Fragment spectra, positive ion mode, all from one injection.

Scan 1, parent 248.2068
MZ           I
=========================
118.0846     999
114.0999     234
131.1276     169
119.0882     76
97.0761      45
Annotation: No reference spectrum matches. Ranked ion formulas (unconfirmed): C10H26N5O2+ (score 0.27, explains 88%). By mass alone: 131.1276 C5H15N4+, 114.0999 C5H12N3+. Retention 0.3 min.

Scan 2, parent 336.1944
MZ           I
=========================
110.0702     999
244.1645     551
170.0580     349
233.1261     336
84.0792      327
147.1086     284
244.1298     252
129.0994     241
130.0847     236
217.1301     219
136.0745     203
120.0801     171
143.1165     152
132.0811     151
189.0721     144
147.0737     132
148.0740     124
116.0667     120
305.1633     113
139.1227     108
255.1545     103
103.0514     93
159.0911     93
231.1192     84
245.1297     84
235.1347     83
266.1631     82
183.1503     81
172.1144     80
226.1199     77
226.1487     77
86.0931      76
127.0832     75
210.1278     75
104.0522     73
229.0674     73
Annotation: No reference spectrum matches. No formula scored well. By mass alone: 147.0737 C5H11N2O3+, 139.1227 C8H15N2+, 120.0801 C8H10N+, 84.0792 C5H10N+. Often a marker: 120.0801 (phenylalanine immonium), 84.0792 (lysine or pipecolate immonium); isomers are possible. Retention 3.0 min.

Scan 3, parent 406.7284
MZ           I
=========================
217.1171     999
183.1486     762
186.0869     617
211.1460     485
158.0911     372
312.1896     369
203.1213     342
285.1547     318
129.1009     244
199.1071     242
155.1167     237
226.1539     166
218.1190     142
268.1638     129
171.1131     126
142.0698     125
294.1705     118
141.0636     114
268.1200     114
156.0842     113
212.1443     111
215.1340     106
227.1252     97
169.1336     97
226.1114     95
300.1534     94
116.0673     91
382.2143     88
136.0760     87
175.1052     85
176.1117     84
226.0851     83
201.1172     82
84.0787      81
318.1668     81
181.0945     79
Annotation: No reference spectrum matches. No formula scored well. By mass alone: 169.1336 C9H17N2O+, 84.0787 C5H10N+. Retention 3.2 min.

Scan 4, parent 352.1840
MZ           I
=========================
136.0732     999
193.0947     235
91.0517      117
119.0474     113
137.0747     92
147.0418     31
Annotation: [M+H]+ of C17H25N3O5; a weak lead is Tyr-Leu-Gly, CC(C)CC(NC(=O)C(N)Cc1ccc(O)cc1)C(=O)NCC(=O)O or something close to it. Estimated probability 0.52. Retention 3.2 min.
Assigned peaks: m/z 193.0947 C10H13N2O2+ | m/z 136.0732 C8H10NO+ | m/z 119.0474 C8H7O+ | m/z 91.0517 C7H7+
Chance of each structure for C17H25N3O5 [M+H]+: Tyr-Leu-Gly, CC(C)CC(NC(=O)C(N)Cc1ccc(O)cc1)C(=O)NCC(=O)O, p=17% | Tyr-Ile-Gly, CCC(C)C(NC(=O)C(N)Cc1ccc(O)cc1)C(=O)NCC(=O)O, p=5% | none of these, p=78%

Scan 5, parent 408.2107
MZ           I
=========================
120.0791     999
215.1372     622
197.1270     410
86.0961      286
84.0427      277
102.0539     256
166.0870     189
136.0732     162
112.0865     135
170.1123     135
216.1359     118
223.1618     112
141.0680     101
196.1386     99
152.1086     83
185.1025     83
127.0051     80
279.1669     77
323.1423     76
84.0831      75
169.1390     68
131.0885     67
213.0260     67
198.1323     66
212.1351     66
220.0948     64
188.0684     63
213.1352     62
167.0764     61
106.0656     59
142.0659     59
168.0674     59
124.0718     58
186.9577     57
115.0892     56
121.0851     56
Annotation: [M+H]+ of C20H29N3O6; a weak lead is Glu-Leu-Phe, CC(C)CC(NC(=O)C(N)CCC(=O)O)C(=O)NC(Cc1ccccc1)C(=O)O or something close to it. Likely class: Polypeptides. Estimated probability 0.53. Retention 3.7 min.
Assigned peaks: m/z 323.1423 C17H23O6+ loss of C3H7N3 | m/z 279.1669 C15H23N2O3+ | m/z 223.1618 C9H23N2O4+ | m/z 220.0948 C12H14NO3+ | m/z 216.1359 C14H18NO+ | m/z 215.1372 C10H19N2O3+ | m/z 213.1352 C14H17N2+ | m/z 212.1351 C10H18N3O2+ | m/z 197.1270 C10H17N2O2+ | m/z 188.0684 C11H10NO2+ | m/z 141.0680 C11H9+ | m/z 136.0732 C8H10NO+ | m/z 120.0791 C8H10N+ | m/z 112.0865 C5H10N3+ | m/z 106.0656 C7H8N+ | m/z 102.0539 C4H8NO2+ | m/z 86.0961 C5H12N+ | m/z 84.0427 C4H6NO+
Chance of each structure for C20H29N3O6 [M+H]+: Glu-Leu-Phe, CC(C)CC(NC(=O)C(N)CCC(=O)O)C(=O)NC(Cc1ccccc1)C(=O)O, p=53% | Glu-Ile-Phe, CCC(C)C(NC(=O)C(N)CCC(=O)O)C(=O)NC(Cc1ccccc1)C(=O)O, p=9% | none of these, p=38%

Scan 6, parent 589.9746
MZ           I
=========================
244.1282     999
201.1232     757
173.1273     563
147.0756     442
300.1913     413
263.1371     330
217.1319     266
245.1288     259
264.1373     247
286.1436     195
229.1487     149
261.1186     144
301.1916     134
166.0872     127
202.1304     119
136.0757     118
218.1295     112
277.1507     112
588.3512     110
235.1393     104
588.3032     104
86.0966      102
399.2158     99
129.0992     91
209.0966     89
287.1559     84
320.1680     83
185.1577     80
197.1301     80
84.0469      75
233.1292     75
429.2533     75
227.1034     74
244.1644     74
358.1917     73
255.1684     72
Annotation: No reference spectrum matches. No formula scored well. By mass alone: 86.0966 C5H12N+. Retention 4.2 min.

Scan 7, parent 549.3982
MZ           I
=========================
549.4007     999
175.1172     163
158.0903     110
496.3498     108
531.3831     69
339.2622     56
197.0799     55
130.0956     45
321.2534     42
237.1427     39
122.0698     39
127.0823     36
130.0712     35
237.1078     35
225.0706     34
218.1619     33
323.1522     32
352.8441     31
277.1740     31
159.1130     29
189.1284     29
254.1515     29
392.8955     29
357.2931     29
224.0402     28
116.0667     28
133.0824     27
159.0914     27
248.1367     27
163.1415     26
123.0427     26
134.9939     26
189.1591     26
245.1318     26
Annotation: Likely Arg-UDCA, CC(CCC(=O)NC(CCCNC(=N)N)C(=O)O)C1CCC2C3C(O)CC4CC(O)CCC4(C)C3CCC12C or a close isomer (C30H52N4O5, [M+H]+). Estimated probability 0.84. Retention 5.1 min.
Assigned peaks: m/z 549.4007 precursor | m/z 531.3831 C30H51N4O4+ loss of H2O | m/z 496.3498 C30H46N3O3+ loss of 2 H2O + NH3 | m/z 357.2931 C21H41O4+ | m/z 321.2534 C19H33N2O2+ | m/z 277.1740 C12H25N2O5+ | m/z 254.1515 C17H20NO+ | m/z 248.1367 C13H18N3O2+ | m/z 245.1318 C19H17+ | m/z 237.1427 C9H21N2O5+ | m/z 218.1619 C13H20N3+ | m/z 189.1591 C9H21N2O2+ | m/z 175.1172 C6H15N4O2+ | m/z 163.1415 C7H19N2O2+ | m/z 158.0903 C6H12N3O2+ | m/z 130.0956 C5H12N3O+ | m/z 123.0427 C7H7O2+ | m/z 122.0698 C6H8N3+
Chance of each structure for C30H52N4O5 [M+H]+: Arg-UDCA, CC(CCC(=O)NC(CCCNC(=N)N)C(=O)O)C1CCC2C3C(O)CC4CC(O)CCC4(C)C3CCC12C, p=26% | Arg-DCA, CC(CCC(=O)NC(CCCNC(=N)N)C(=O)O)C1CCC2C3CCC4CC(O)CCC4(C)C3CC(O)C12C, p=9% | Arg-HDCA, CC(CCC(=O)NC(CCCNC(=N)N)C(=O)O)C1CCC2C3CC(O)C4CC(O)CCC4(C)C3CCC12C (in silico), p=3% | none of these, p=62%

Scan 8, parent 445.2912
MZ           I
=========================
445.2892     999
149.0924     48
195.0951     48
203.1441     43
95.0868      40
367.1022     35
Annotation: The ion is C25H42NaO5+. This ion alone may not settle the call. Retention 6.2 min.

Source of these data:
Sample origin: Mus musculus
Instrument: maXis
Preparation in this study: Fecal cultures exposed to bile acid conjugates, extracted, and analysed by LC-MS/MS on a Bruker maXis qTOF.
Dose: 25 uM
Treatment: Ile-conjugated bile acid
Method: LC-MS maXis
Material: fecal culture
Dataset: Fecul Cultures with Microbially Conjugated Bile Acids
Keywords: Bile acid
